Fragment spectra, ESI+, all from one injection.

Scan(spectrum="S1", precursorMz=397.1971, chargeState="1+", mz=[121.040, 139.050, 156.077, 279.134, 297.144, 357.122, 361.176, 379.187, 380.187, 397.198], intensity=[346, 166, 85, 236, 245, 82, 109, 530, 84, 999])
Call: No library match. No formula scored well. Losses from the precursor: H2O to 379.187, 2 H2O to 361.176. Low-mass fragments fit 156.077 C6H10N3O2+, 139.050 C6H7N2O2+. RT 1.7 min.

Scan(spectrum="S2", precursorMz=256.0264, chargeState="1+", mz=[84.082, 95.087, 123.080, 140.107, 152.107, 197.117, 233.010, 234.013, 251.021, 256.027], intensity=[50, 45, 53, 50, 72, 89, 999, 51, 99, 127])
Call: Reads as iron adduct ion (FeC9H14NO4+). Confidence 0.76. RT 1.6 min.

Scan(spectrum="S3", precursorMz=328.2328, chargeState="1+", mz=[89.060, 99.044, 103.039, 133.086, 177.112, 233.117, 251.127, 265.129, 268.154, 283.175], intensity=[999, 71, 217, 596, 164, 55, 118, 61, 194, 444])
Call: Ion C14H34NO7+, likely [M+NH4]+ of C14H30O7; structure open. Likely class: Organooxygen compounds. Confidence 0.85. RT 1.8 min.
Ranked candidates for C14H30O7 [M+NH4]+: CCOCCOCCOCCOCCOCCOCCO (20%); CCC(O)COCCOCCOCCOCCOCCO (4%); other (76%)
Peak assignments: m/z 89.060 C4H9O2+; m/z 99.044 C5H7O2+; m/z 103.039 C4H7O3+; m/z 133.086 C6H13O3+; m/z 177.112 C8H17O4+; m/z 283.175 C12H27O7+

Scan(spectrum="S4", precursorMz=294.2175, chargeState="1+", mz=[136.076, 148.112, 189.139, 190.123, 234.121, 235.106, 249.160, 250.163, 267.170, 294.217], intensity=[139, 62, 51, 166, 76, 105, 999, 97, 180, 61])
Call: Tentative composition C16H28N3O2+. A better scan would help confirm this. Confidence 0.79. RT 1.8 min.
Peak assignments: m/z 136.076 C8H10NO+; m/z 148.112 C10H14N+; m/z 189.139 C12H17N2+; m/z 190.123 C12H16NO+; m/z 249.160 C14H21N2O2+; m/z 294.217 C16H28N3O2+ precursor

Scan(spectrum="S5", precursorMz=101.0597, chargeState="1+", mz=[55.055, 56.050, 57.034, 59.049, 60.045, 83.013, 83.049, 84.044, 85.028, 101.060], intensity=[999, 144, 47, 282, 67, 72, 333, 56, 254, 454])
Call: [M+H]+ of C5H8O2; best candidate, uncertain: 5-valerolactone, O=C1CCCCO1. Confidence 0.55. RT 1.6 min.
Ranked candidates for C5H8O2 [M+H]+: 5-valerolactone, O=C1CCCCO1 (55%); Gamma-Valerolactone, CC1CCC(=O)O1 (6%); 4-pentenoic acid, C=CCCC(=O)O (4%); other (35%)
Peak assignments: m/z 55.055 C4H7+; m/z 57.034 C3H5O+; m/z 59.049 C3H7O+; m/z 83.049 C5H7O+; m/z 85.028 C4H5O2+; m/z 101.060 C5H9O2+ precursor

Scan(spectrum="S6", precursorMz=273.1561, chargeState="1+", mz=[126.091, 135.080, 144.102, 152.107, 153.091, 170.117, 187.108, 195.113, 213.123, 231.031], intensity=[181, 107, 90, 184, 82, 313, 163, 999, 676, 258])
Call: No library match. No formula scored well. Low-mass fragments fit 170.117 C9H16NO2+, 152.107 C9H14NO+, 144.102 C7H14NO2+, 135.080 C9H11O+, 126.091 C7H12NO+. RT 1.6 min.

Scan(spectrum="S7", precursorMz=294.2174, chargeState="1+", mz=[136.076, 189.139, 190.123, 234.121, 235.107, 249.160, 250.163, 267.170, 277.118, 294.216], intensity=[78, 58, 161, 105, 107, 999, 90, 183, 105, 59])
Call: Tentative composition C16H28N3O2+. A better scan would help confirm this. Confidence 0.79. RT 1.6 min.
Peak assignments: m/z 136.076 C8H10NO+; m/z 189.139 C12H17N2+; m/z 190.123 C12H16NO+; m/z 249.160 C14H21N2O2+; m/z 294.216 C16H28N3O2+ precursor

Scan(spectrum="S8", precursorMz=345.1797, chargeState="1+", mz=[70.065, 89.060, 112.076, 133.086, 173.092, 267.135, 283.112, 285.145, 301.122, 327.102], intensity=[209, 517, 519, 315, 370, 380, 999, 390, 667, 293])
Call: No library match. No formula scored well. Low-mass fragments fit 173.092 C7H13N2O3+, 133.086 C6H13O3+, 112.076 C6H10NO+, 89.060 C4H9O2+, 70.065 C4H8N+. RT 1.5 min.

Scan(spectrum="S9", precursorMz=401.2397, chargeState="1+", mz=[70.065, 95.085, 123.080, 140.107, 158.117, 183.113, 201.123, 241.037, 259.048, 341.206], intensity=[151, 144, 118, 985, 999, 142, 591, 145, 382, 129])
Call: Tentative composition C18H33N4O6+. Confidence 0.78. RT 1.6 min.
Peak assignments: m/z 70.065 C4H8N+; m/z 95.085 C7H11+; m/z 123.080 C8H11O+; m/z 140.107 C8H14NO+; m/z 158.117 C8H16NO2+; m/z 183.113 C9H15N2O2+; m/z 201.123 C9H17N2O3+; m/z 341.206 C17H29N2O5+

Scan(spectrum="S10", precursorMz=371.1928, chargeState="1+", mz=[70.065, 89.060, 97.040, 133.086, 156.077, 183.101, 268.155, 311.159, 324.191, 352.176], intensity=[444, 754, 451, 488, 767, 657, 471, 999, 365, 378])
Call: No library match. No formula scored well. Low-mass fragments fit 156.077 C6H10N3O2+, 133.086 C6H13O3+, 97.040 C4H5N2O+, 89.060 C4H9O2+, 70.065 C4H8N+. RT 1.7 min.

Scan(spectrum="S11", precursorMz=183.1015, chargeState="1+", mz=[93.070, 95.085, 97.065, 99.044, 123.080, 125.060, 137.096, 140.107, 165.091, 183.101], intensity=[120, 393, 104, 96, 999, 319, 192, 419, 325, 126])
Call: Ion C10H15O3+, likely [M+H]+ of C10H14O3; structure open. Confidence 0.78. RT 1.8 min.
Peak assignments: m/z 93.070 C7H9+; m/z 95.085 C7H11+; m/z 97.065 C6H9O+; m/z 99.044 C5H7O2+; m/z 123.080 C8H11O+; m/z 125.060 C7H9O2+; m/z 137.096 C9H13O+; m/z 165.091 C10H13O2+; m/z 183.101 C10H15O3+ precursor

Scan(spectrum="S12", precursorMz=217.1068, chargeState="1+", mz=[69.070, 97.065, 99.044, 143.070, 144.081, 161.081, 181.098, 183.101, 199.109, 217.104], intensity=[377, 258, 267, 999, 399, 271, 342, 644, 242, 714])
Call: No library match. No formula scored well. Low-mass fragments fit 161.081 C7H13O4+, 144.081 C10H10N+, 143.070 C7H11O3+, 99.044 C5H7O2+, 97.065 C6H9O+, 69.070 C5H9+. RT 1.6 min.

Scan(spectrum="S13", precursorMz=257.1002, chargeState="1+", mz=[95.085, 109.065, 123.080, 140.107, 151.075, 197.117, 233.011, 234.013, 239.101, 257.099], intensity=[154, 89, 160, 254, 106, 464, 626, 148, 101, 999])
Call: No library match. No formula scored well. Low-mass fragments fit 123.080 C8H11O+, 109.065 C7H9O+, 95.085 C7H11+. RT 1.6 min.

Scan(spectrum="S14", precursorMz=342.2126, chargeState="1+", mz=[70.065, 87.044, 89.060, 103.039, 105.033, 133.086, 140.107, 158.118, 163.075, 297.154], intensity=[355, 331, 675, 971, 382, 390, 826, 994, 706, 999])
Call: Tentative composition C14H32NO8+. A better scan would help confirm this. Confidence 0.79. RT 1.6 min.
Peak assignments: m/z 87.044 C4H7O2+; m/z 89.060 C4H9O2+; m/z 103.039 C4H7O3+; m/z 105.033 C7H5O+; m/z 133.086 C6H13O3+; m/z 158.118 C8H16NO2+; m/z 163.075 C10H11O2+; m/z 297.154 C12H25O8+

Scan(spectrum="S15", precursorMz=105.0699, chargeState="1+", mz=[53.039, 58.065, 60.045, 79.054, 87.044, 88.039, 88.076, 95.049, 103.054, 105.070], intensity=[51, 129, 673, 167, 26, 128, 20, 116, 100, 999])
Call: Ion formula C8H9+; adduct and structure open. A better scan would help confirm this. RT 1.7 min.

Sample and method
Source given for the study: built environment
Acquired on: Q Exactive
Preparation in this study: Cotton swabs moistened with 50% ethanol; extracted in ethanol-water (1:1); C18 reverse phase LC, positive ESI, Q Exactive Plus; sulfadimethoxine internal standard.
This injection: extract: 50% ethanol; material: metal surface swab; surface location: door_handle_lab; setting: research building; method: C18 positive ESI Q Exactive Plus
Project: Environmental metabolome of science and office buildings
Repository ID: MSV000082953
